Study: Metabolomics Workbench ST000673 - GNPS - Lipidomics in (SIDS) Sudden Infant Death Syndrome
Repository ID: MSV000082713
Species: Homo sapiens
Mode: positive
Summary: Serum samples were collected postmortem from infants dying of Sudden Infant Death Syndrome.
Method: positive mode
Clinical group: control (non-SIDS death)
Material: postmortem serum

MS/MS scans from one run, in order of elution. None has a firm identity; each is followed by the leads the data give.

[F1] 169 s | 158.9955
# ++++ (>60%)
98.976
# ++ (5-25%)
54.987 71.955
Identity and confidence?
Likely inorganic or metal-containing ion.

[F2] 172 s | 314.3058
# ++++ (>60%)
314.305 [C19H40NO2+ (precursor)]
# +++ (25-60%)
286.310 [C18H40NO+]
# ++ (5-25%)
296.294 [C19H38NO+]
# + (<5%)
57.071 91.054 [C7H7+] 149.024 150.026 206.089 268.301 [C18H38N+] 279.233 281.044 297.206 297.248 297.282
Best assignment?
C19H40NO2+; most likely C19H39NO2 as [M+H]+. No structure assigned.
Candidates for C19H39NO2 [M+H]+, with the chance of each: N-(1-hydroxyoctadecan-2-yl)formamide, CCCCCCCCCCCCCCCCC(CO)NC=O, p=0.16; none of these, p=0.84

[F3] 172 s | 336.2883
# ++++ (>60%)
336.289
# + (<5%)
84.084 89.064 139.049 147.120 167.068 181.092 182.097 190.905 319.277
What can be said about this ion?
The ion is C19H39NNaO2+. Another ion of the same compound would help confirm this.
